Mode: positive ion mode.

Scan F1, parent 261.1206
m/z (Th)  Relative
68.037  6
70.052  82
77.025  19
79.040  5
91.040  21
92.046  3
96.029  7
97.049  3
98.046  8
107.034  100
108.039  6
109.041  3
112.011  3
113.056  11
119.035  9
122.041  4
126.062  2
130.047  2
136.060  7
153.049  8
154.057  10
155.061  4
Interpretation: Best ion formula, uncertain: C14H17N2O3+. A better scan would help confirm this. Estimated probability 0.90. Retention time: 0.9 min.

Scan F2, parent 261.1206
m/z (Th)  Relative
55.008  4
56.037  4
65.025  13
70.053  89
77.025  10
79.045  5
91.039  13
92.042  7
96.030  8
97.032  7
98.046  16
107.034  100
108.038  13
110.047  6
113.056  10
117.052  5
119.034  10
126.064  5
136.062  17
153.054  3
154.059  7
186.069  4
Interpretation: The ion is C14H17N2O3+. A better scan would help confirm this. Estimated probability 0.94. Retention time: 1.0 min.

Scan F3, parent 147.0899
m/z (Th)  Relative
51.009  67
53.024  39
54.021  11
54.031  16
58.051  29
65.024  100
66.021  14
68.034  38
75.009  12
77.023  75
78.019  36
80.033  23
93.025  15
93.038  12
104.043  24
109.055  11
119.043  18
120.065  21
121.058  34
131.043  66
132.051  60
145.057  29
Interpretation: Best ion formula, uncertain: C9H11N2+. A better scan would help confirm this. Much of the strong signal is not assigned to this ion. Retention time: 1.0 min.

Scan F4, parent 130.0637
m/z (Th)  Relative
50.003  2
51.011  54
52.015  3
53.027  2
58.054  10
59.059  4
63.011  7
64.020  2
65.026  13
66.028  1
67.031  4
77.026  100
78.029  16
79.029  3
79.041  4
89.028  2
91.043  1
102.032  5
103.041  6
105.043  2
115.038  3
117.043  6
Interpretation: Best ion formula, uncertain: C9H8N+. Estimated probability 0.53. Retention time: 0.9 min.
Chance of each structure for C9H7N [M+H]+: 0.22 Quinoline, c1ccc2ncccc2c1; 0.78 other

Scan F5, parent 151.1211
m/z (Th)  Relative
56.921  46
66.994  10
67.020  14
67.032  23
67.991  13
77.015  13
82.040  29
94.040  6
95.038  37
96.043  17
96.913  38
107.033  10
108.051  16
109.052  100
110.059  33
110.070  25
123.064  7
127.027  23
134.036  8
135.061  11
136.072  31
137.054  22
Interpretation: Best ion formula, uncertain: C9H15N2+. A better scan would help confirm this. Retention time: 0.8 min.

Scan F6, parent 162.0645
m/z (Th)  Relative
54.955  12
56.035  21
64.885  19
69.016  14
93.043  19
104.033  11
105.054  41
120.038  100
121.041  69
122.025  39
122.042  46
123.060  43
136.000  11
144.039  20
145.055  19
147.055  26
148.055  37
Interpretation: Best ion formula, uncertain: C8H8N3O+. A better scan would help confirm this. Retention time: 0.9 min.

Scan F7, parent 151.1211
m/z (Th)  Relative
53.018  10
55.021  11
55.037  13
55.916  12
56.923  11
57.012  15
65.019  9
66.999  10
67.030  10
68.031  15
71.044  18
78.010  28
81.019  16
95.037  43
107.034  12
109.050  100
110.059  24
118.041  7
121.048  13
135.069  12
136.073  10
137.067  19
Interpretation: Best ion formula, uncertain: C9H15N2+. A better scan would help confirm this. Much of the strong signal is not assigned to this ion. Retention time: 0.8 min.

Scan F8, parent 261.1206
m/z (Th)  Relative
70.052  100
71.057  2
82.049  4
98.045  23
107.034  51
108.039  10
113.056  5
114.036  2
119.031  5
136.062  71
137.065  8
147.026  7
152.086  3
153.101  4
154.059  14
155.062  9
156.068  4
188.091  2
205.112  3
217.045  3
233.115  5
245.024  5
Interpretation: Tentatively cyclo(tyrosyl-prolyl), O=C1NC(Cc2ccc(O)cc2)C(=O)N2CCCC12 or a related isomer (C14H16N2O3, [M+H]+). A better scan would help confirm this. Estimated probability 0.52. Retention time: 1.0 min.
Chance of each structure for C14H16N2O3 [M+H]+: 0.52 cyclo(tyrosyl-prolyl), O=C1NC(Cc2ccc(O)cc2)C(=O)N2CCCC12; 0.48 other

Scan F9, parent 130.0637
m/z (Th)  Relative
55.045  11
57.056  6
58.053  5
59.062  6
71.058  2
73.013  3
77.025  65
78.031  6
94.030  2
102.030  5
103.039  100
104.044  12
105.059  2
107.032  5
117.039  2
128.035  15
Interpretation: Best ion formula, uncertain: C9H8N+. A better scan would help confirm this. Retention time: 1.0 min.

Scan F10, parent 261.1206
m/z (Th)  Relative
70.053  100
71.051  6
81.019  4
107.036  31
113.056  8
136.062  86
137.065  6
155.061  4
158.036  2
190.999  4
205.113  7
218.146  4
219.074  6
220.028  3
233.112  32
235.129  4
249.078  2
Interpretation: Tentatively cyclo(tyrosyl-prolyl), O=C1NC(Cc2ccc(O)cc2)C(=O)N2CCCC12 or a related isomer (C14H16N2O3, [M+H]+). A better scan would help confirm this. Estimated probability 0.50. Retention time: 1.0 min.
Chance of each structure for C14H16N2O3 [M+H]+: 0.50 cyclo(tyrosyl-prolyl), O=C1NC(Cc2ccc(O)cc2)C(=O)N2CCCC12; 0.50 other

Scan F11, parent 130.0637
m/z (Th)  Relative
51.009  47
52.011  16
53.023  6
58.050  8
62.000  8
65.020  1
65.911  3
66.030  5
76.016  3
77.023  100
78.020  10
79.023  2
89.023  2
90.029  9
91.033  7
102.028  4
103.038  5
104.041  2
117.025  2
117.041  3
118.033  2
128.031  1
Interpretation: The ion is C9H8N+. A better scan would help confirm this. Much of the strong signal is not assigned to this ion. Retention time: 0.9 min.

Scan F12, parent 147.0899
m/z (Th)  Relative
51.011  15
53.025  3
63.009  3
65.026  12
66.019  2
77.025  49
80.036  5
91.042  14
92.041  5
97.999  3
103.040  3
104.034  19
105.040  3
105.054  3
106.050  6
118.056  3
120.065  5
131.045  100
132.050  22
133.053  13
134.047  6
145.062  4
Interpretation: Best ion formula, uncertain: C9H11N2+. Much of the strong signal is not assigned to this ion. Retention time: 0.9 min.

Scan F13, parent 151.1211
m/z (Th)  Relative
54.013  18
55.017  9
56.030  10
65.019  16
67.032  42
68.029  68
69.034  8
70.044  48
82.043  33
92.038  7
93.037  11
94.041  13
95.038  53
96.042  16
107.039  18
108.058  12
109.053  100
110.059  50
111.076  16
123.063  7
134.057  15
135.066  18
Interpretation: Best ion formula, uncertain: C9H15N2+. A better scan would help confirm this. Much of the strong signal is not assigned to this ion. Retention time: 0.8 min.

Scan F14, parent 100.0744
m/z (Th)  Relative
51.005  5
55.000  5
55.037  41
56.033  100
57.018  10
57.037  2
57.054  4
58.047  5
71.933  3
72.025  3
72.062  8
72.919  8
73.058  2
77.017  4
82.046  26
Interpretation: The ion is C5H10NO+. A better scan would help confirm this. Much of the strong signal is not assigned to this ion. Retention time: 0.7 min.

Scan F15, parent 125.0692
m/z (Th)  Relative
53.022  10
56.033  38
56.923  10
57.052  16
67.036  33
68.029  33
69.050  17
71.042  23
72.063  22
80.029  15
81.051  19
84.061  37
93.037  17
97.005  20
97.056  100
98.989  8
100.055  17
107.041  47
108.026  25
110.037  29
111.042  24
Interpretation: Best ion formula, uncertain: C6H9N2O+. A better scan would help confirm this. Retention time: 0.7 min.

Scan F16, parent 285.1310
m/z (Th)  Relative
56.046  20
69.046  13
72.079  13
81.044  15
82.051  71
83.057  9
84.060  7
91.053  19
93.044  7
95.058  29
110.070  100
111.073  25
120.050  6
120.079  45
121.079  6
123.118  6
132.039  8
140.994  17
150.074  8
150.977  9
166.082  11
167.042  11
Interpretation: Tentatively CYCLO(-HIS-PHE), O=C1NC(Cc2cnc[nH]2)C(=O)NC1Cc1ccccc1 or a related isomer (C15H16N4O2, [M+H]+). Likely class: Carboxylic acids and derivatives. A better scan would help confirm this. Estimated probability 0.66. Retention time: 0.7 min.
Chance of each structure: 0.66 CYCLO(-HIS-PHE), O=C1NC(Cc2cnc[nH]2)C(=O)NC1Cc1ccccc1 as [M+H]+; 0.09 Phe-his, NC(Cc1ccccc1)C(=O)NC(Cc1cnc[nH]1)C(=O)O as [M+H-H2O]+; 0.25 other

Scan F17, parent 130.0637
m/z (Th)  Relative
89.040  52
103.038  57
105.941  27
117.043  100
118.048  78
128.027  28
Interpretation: The ion is C9H8N+. A better scan would help confirm this. Retention time: 0.9 min.

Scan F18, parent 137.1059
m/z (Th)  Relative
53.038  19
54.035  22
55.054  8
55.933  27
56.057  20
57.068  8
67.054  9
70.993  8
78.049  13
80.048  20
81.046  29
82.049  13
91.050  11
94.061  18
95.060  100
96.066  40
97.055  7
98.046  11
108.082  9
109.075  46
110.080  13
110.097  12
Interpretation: Losses from the precursor: C2H4 to 109.075, C3H6 to 95.060. Assigned ions: 109.075 C6H9N2+, 95.060 C5H7N2+, 80.048 C5H6N+, 54.035 C3H4N+. Ion C8H13N2+, likely [M+H]+ of C8H12N2; structure open. Estimated probability 0.79. Retention time: 0.7 min.

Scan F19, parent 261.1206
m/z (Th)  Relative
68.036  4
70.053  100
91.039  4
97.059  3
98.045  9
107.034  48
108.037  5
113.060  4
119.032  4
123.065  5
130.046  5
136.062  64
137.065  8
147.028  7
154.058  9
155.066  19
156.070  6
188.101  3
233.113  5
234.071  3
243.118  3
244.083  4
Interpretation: Tentatively cyclo(tyrosyl-prolyl), O=C1NC(Cc2ccc(O)cc2)C(=O)N2CCCC12 or a related isomer (C14H16N2O3, [M+H]+). A better scan would help confirm this. Estimated probability 0.58. Retention time: 0.9 min.
Chance of each structure for C14H16N2O3 [M+H]+: 0.47 cyclo(tyrosyl-prolyl), O=C1NC(Cc2ccc(O)cc2)C(=O)N2CCCC12; 0.53 other

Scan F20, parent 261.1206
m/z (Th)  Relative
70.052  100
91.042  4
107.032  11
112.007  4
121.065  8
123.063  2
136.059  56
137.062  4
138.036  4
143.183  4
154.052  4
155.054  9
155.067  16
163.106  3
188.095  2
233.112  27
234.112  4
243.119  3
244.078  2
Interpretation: The ion is C14H17N2O3+. A better scan would help confirm this. Retention time: 0.9 min.

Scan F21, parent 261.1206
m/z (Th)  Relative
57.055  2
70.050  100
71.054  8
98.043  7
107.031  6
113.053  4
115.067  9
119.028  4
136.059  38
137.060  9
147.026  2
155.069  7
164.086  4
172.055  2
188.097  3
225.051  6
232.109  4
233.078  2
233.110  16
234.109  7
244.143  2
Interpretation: The ion is C14H17N2O3+. A better scan would help confirm this. Retention time: 1.0 min.

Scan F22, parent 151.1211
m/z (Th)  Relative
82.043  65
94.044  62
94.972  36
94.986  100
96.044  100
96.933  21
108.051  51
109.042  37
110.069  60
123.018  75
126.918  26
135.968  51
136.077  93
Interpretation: Best ion formula, uncertain: C9H15N2+. A better scan would help confirm this. Retention time: 0.8 min.

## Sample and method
Organism or sample type: Antarctic bacteria
MS platform: Agilent QTOF
Study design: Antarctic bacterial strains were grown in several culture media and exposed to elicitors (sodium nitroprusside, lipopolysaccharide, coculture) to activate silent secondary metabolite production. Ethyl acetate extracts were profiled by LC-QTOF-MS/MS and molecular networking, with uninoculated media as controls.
Sample: medium: YES; treatment: untreated control
Dataset: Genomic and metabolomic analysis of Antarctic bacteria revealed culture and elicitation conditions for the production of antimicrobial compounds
Tags: Metabolome, Antarctic, Bacteria
Repository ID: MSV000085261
